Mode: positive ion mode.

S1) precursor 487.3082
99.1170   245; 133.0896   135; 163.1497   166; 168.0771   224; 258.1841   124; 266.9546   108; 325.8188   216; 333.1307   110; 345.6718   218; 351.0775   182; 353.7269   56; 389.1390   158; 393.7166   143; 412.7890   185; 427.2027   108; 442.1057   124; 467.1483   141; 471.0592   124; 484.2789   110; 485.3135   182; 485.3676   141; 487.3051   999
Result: Fragments with one fitting formula: 163.1497 C12H19+, 99.1170 C7H15+. Observed at 7.7 min.

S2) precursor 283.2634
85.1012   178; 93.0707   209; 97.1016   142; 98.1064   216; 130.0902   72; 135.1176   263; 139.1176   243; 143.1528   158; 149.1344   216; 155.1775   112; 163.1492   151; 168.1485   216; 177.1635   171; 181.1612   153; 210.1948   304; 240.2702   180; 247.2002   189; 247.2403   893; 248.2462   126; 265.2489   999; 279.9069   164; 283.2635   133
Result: Ion C18H35O2+, likely [M+H]+ of C18H34O2; structure open. Observed at 7.7 min.

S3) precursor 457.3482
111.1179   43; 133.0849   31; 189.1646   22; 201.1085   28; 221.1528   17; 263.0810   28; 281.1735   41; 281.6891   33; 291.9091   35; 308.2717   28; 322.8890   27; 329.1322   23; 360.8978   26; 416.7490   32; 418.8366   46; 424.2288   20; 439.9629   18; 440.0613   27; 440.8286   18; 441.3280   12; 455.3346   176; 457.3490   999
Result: Ion formula probably C26H49O6+. This scan alone may not settle the call. Observed at 7.4 min.

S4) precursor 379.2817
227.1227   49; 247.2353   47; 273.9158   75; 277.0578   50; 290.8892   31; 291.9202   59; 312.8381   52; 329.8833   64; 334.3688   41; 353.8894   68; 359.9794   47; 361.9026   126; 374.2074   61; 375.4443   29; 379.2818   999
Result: Composition C21H40NaO4+; not identified further. This ion alone may not settle the call. Observed at 7.4 min.

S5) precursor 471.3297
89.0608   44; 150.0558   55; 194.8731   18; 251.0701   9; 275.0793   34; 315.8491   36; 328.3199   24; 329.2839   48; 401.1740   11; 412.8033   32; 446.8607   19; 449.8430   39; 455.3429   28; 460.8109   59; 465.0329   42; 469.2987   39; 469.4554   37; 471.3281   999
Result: Composition C24H48NaO7+; not identified further. This ion alone may not settle the call. Observed at 7.0 min.

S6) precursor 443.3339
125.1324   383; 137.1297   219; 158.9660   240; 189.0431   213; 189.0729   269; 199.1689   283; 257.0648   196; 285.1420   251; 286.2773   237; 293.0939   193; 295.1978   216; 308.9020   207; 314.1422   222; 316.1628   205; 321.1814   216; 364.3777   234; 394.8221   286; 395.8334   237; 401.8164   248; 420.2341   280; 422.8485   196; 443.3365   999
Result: Composition C23H48NaO6+; not identified further. This ion alone may not settle the call. Much of the strong signal is not assigned to this ion. Observed at 6.9 min.

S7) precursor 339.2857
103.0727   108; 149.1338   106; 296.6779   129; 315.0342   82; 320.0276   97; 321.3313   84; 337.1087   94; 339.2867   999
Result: Ion formula probably C19H40NaO3+. This ion alone may not settle the call. Observed at 7.5 min.

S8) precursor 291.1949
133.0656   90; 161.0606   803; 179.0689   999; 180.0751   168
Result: Likely Octinoxate, CCCCC(CC)COC(=O)C=Cc1ccc(OC)cc1 (C18H26O3, [M+H]+). Class: Cinnamic acids and derivatives. This scan alone may not settle the call. Observed at 7.2 min.
Possible structures for C18H26O3 [M+H]+ (probability): Octinoxate, CCCCC(CC)COC(=O)C=Cc1ccc(OC)cc1 (0.72); octyl 3-(4-methoxyphenyl)prop-2-enoate, CCCCCCCCOC(=O)C=Cc1ccc(OC)cc1 (0.06); octan-2-yl (E)-3-(4-methoxyphenyl)prop-2-enoate, CCCCCCC(C)OC(=O)C=Cc1ccc(OC)cc1 (0.03); something else (0.19)
Annotated peaks: m/z 179.0689 C10H11O3+ from *OC(=O)C=Cc1ccc(OC)cc1; m/z 161.0606 C10H9O2+ from *C(=O)C=Cc1ccc(OC)cc1; m/z 133.0656 C9H9O+ from *C=Cc1ccc(OC)cc1

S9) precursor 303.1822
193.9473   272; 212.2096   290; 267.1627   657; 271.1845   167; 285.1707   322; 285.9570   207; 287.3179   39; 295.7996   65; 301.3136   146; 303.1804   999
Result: Mass differences fit H2O to 285.1707, 2 H2O to 267.1627. Observed at 7.0 min.

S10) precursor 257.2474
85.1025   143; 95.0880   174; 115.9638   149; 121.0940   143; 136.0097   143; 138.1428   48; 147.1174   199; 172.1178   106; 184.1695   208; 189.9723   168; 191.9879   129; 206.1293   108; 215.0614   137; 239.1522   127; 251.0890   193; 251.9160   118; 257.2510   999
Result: Ion formula probably C16H33O2+. This scan alone may not settle the call. Much of the strong signal is not assigned to this ion. Observed at 7.6 min.

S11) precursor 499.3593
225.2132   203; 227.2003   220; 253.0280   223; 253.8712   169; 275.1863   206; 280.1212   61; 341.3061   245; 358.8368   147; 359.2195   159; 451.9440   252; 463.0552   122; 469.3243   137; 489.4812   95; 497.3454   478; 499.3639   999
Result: Composition C26H52NaO7+; not identified further. This ion alone may not settle the call. Observed at 7.7 min.

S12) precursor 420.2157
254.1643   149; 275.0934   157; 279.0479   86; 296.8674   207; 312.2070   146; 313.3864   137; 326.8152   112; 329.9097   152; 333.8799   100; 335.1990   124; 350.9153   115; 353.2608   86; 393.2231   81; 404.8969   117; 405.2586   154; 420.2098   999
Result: Composition C24H31NNaO4+; not identified further. This ion alone may not settle the call. Observed at 7.1 min.

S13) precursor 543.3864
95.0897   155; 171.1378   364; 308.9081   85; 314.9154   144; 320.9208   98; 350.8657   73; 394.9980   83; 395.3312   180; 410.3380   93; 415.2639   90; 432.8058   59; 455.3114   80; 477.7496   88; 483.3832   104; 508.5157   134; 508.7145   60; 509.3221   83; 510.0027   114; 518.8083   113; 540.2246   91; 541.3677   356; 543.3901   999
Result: Composition C28H56NaO8+; not identified further. This ion alone may not settle the call. Observed at 7.6 min.

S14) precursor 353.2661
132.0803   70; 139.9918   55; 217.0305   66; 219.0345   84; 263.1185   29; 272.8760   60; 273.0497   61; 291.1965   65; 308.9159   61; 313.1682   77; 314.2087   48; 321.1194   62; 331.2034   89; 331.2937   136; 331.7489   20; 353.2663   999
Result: Ion formula probably C19H38NaO4+. This ion alone may not settle the call. Observed at 7.2 min.

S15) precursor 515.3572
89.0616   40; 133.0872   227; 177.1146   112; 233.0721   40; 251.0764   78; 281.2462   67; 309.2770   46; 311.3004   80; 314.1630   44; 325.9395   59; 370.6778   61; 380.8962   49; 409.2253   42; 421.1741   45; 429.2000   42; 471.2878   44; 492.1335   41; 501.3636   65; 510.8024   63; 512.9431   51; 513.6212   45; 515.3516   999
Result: Composition C26H52NaO8+; not identified further. This ion alone may not settle the call. Observed at 7.0 min.

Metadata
Species: Homo sapiens
MS platform: maXis
Material: facial skin swab
Method: C18 reverse phase, ESI positive, maXis
Extract: ethanol-water 1:1
Clinical group: healthy
Title: Shiseido skin samples
Tags: skin, beauty products
